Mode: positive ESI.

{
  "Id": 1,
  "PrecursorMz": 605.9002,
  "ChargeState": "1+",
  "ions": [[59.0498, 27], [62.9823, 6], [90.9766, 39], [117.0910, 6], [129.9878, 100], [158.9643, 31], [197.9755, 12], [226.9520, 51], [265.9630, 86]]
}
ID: Reads as inorganic or metal-containing ion. Retention time: 3.7 min.

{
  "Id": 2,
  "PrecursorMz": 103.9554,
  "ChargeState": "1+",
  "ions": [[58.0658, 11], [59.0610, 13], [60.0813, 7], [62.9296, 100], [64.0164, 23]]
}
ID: No confident match or formula. Retention time: 4.0 min.

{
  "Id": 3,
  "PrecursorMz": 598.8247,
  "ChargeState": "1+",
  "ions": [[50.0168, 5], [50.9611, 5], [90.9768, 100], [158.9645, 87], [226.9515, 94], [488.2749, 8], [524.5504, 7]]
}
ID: Reads as inorganic or metal-containing ion. A better scan would help confirm this. Retention time: 4.2 min.

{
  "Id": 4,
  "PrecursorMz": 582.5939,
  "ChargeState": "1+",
  "ions": [[57.0704, 4, "C4H9+"], [65.9857, 3], [69.0703, 3], [101.8551, 4], [248.0016, 4], [279.2805, 5, "C18H35N2+"], [281.2944, 29, "C18H37N2+"], [282.2789, 100, "C18H36NO+"], [283.2818, 8], [299.3062, 21, "C18H39N2O+"], [310.3087, 7], [454.7718, 4], [537.5382, 17, "C34H69N2O2+ (C2H7N lost)"], [554.5626, 4]]
}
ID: [M+NH4]+ of C36H72N2O2; a weak lead is N-[2-(hexadecanoylamino)ethyl]octadecanamide, CCCCCCCCCCCCCCCCCC(=O)NCCNC(=O)CCCCCCCCCCCCCCC or something close to it. Retention time: 3.7 min.
Candidates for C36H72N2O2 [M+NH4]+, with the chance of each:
N-[2-(hexadecanoylamino)ethyl]octadecanamide, CCCCCCCCCCCCCCCCCC(=O)NCCNC(=O)CCCCCCCCCCCCCCC, p=0.63
none of these, p=0.37

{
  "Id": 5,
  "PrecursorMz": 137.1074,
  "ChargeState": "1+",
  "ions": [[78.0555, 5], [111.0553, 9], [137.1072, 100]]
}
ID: Tentative composition C8H13N2+. A better scan would help confirm this. Retention time: 4.5 min.

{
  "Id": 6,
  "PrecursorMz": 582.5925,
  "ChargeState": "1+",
  "ions": [[96.9802, 3], [228.8175, 3], [280.2631, 5, "C18H34NO+"], [281.2955, 39, "C18H37N2+"], [282.2784, 100, "C18H36NO+"], [283.2821, 6], [299.3054, 23, "C18H39N2O+"], [307.1724, 3], [310.3090, 6], [372.7771, 4], [395.9635, 4], [537.5355, 22, "C34H69N2O2+ (C2H7N lost)"]]
}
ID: Tentative composition C36H76N3O2+. Retention time: 4.4 min.
Candidates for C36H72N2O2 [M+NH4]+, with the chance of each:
N-[2-(hexadecanoylamino)ethyl]octadecanamide, CCCCCCCCCCCCCCCCCC(=O)NCCNC(=O)CCCCCCCCCCCCCCC, p=0.43
none of these, p=0.57

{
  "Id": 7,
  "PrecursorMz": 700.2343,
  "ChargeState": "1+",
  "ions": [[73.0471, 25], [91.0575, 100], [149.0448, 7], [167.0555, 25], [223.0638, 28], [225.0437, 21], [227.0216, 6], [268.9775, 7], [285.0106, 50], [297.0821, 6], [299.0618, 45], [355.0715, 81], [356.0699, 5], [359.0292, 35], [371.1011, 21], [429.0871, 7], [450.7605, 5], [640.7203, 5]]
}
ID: Reads as siloxane background ion. Retention time: 3.7 min.

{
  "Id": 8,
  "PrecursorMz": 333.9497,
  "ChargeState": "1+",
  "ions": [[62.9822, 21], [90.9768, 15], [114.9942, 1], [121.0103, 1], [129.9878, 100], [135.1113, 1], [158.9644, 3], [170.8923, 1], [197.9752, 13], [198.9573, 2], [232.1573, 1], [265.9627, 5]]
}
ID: Reads as inorganic or metal-containing ion. Retention time: 4.3 min.

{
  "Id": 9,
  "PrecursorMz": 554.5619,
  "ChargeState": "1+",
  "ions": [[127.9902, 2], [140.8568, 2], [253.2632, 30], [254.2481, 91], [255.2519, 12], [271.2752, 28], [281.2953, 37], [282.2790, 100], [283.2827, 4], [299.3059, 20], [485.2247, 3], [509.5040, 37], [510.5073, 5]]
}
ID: Precursor loses C2H7N to 509.5040. Formula candidates: C34H72N3O2+, score 0.47. Retention time: 4.4 min.

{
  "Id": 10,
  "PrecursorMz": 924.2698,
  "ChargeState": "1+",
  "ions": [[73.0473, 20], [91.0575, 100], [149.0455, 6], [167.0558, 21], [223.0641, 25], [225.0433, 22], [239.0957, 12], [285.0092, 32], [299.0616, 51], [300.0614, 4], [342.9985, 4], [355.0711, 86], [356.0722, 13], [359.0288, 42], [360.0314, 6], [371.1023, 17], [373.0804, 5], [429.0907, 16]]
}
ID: Reads as siloxane background ion. Retention time: 3.8 min.

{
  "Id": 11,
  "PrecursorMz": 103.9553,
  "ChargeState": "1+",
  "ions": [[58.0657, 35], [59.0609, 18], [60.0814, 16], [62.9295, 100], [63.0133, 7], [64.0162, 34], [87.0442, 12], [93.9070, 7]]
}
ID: No confident match or formula. Retention time: 3.7 min.

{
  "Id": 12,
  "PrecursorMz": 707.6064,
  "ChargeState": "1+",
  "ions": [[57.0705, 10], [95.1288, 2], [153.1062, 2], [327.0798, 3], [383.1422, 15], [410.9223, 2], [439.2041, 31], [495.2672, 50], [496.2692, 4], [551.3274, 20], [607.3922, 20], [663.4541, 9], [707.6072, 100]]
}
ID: Tentative composition C44H80N2NaO3+. This ion alone may not settle the call. Retention time: 3.9 min.

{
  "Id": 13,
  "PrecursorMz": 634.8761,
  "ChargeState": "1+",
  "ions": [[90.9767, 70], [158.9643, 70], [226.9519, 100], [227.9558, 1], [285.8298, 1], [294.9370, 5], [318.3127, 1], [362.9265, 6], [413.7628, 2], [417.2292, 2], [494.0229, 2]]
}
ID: Reads as inorganic or metal-containing ion. Retention time: 4.6 min.

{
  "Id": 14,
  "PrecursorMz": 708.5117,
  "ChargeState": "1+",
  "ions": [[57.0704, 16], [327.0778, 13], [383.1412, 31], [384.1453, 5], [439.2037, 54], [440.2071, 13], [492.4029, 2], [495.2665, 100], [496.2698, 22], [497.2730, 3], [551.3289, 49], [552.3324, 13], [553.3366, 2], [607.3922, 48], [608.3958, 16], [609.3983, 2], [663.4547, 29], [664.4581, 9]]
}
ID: Precursor loses C2H7N to 663.4547. Retention time: 4.2 min.

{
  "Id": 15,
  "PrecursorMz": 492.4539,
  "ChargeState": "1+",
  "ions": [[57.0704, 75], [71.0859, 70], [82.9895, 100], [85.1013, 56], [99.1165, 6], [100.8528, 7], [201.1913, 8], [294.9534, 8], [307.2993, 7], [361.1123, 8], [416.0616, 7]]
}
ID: Unknown. Retention time: 3.8 min.

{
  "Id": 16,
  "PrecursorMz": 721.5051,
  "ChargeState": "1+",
  "ions": [[58.0656, 20, "C3H8N+"], [59.0609, 100, "C2H7N2+"], [60.0561, 4], [60.0813, 19, "C3H10N+"], [189.9846, 2], [287.6934, 2], [309.1887, 2]]
}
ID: Tentative composition C44H70N2O4P+. This ion alone may not settle the call. Retention time: 4.2 min.

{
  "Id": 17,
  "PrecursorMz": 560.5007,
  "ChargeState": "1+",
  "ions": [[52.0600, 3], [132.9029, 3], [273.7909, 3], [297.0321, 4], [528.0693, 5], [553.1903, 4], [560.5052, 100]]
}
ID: Ion formula C34H67NNaO3+; adduct and structure open. This ion alone may not settle the call. Retention time: 4.1 min.

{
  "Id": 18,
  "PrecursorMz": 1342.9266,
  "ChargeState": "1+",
  "ions": [[57.0704, 14, "C4H9+ from *C(C)(C)C"], [147.1170, 2], [327.0784, 6, "C18H16O4P+"], [383.1415, 21, "C22H24O4P+"], [384.1441, 2], [439.2038, 52, "C26H32O4P+"], [440.2073, 4], [495.2664, 100], [496.2698, 11], [551.3289, 39], [552.3315, 5], [607.3922, 33], [608.3929, 5], [663.4547, 41], [664.4577, 5]]
}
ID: [2M+NH4]+ of C42H63O4P, probably Tris(2,4-di-tert-butylphenyl)phosphate, CC(C)(C)c1ccc(OP(=O)(Oc2ccc(C(C)(C)C)cc2C(C)(C)C)Oc2ccc(C(C)(C)C)cc2C(C)(C)C)c(C(C)(C)C)c1. This ion alone may not settle the call. Retention time: 4.2 min.

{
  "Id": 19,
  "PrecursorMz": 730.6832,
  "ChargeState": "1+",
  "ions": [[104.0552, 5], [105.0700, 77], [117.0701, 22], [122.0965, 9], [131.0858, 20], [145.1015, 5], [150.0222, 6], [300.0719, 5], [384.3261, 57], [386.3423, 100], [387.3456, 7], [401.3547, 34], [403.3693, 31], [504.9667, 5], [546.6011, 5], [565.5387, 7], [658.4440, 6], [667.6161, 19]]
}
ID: Formula candidates: C44H93NO4P+, score 0.27. Retention time: 3.9 min.

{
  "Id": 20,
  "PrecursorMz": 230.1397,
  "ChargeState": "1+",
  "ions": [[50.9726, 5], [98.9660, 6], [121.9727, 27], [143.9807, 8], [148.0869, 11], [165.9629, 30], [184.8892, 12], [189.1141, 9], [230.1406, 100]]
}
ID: Tentative composition C12H16N5+. This spectrum alone may not be enough to confirm it. Retention time: 3.7 min.

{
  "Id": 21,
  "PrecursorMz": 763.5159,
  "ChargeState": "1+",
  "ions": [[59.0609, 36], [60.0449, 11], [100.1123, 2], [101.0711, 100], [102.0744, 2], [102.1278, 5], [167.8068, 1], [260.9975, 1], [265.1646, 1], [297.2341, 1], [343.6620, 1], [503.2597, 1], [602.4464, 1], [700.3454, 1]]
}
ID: Not annotated. Retention time: 4.1 min.

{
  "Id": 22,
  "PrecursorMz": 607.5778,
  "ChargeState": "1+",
  "ions": [[59.0497, 8, "C3H7O+"], [129.9867, 8], [177.1528, 6], [193.8294, 6], [203.9568, 6], [212.0353, 6], [223.0390, 6], [309.3260, 47, "C20H41N2+"], [310.3095, 97, "C20H40NO+"], [323.3043, 47], [324.2905, 100, "C20H38NO2+"], [325.2915, 7], [327.0798, 8], [327.3373, 24, "C20H43N2O+"], [341.3180, 23, "C20H41N2O2+"], [495.2675, 24], [551.3300, 12], [607.5788, 9, "C38H75N2O3+ (precursor)"]]
}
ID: Ion C38H75N2O3+, likely [M+H]+ of C38H74N2O3; structure open. Retention time: 4.1 min.

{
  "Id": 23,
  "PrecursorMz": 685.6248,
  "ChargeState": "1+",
  "ions": [[81.0704, 4], [95.0858, 4], [105.0701, 100, "C8H9+"], [117.0701, 14, "C9H9+"], [122.0965, 7, "C8H12N+"], [131.0857, 18, "C10H11+"], [145.1019, 7, "C11H13+"], [157.1018, 2], [159.1175, 2], [355.3007, 5, "C25H39O+"], [384.3268, 43, "C26H42NO+"], [385.3315, 5], [386.3426, 89, "C26H44NO+"], [387.3461, 14], [401.3530, 34, "C26H45N2O+"], [403.3692, 28, "C26H47N2O+"], [404.3723, 6], [667.6149, 7, "C44H79N2O2+ (H2O lost)"]]
}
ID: Ion C44H81N2O3+, likely [M+H]+ of C44H80N2O3; structure open. Class: Fatty Acyls. Retention time: 3.9 min.
Candidates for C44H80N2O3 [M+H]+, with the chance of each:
CCCCCCCCCCCCCCCCCC(=O)NCc1cccc(CNC(=O)CCCCCCCCCCC(O)CCCCCC)c1, p=0.30
none of these, p=0.70

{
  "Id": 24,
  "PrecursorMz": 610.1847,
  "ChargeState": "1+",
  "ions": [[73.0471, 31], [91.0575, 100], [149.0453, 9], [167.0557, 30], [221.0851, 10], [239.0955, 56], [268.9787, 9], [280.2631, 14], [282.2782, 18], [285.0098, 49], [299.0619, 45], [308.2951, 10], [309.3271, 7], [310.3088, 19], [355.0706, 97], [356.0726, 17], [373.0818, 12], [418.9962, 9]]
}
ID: Reads as siloxane background ion. Retention time: 4.0 min.

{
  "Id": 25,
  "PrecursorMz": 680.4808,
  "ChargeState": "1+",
  "ions": [[57.0704, 20, "C4H9+ from *C(C)(C)C"], [147.1168, 2], [251.0469, 2], [307.1100, 2], [327.0780, 14, "C18H16O4P+"], [328.0820, 1], [383.1414, 36, "C22H24O4P+"], [384.1443, 4], [439.2038, 58, "C26H32O4P+"], [440.2071, 9], [495.2665, 100, "C30H40O4P+"], [496.2699, 17], [551.3291, 46, "C34H48O4P+"], [552.3327, 10], [607.3923, 42, "C38H56O4P+ (C4H11N lost)"], [608.3954, 9], [663.4542, 21, "C42H64O4P+ (NH3 lost)"], [664.4585, 5]]
}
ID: [M+NH4]+ of C42H63O4P, probably Tris(2,4-di-tert-butylphenyl)phosphate, CC(C)(C)c1ccc(OP(=O)(Oc2ccc(C(C)(C)C)cc2C(C)(C)C)Oc2ccc(C(C)(C)C)cc2C(C)(C)C)c(C(C)(C)C)c1. Class: Organic phosphoric acids and derivatives. Retention time: 4.2 min.
Candidates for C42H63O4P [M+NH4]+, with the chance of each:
Tris(2,4-di-tert-butylphenyl)phosphate, CC(C)(C)c1ccc(OP(=O)(Oc2ccc(C(C)(C)C)cc2C(C)(C)C)Oc2ccc(C(C)(C)C)cc2C(C)(C)C)c(C(C)(C)C)c1, p=0.86
none of these, p=0.14
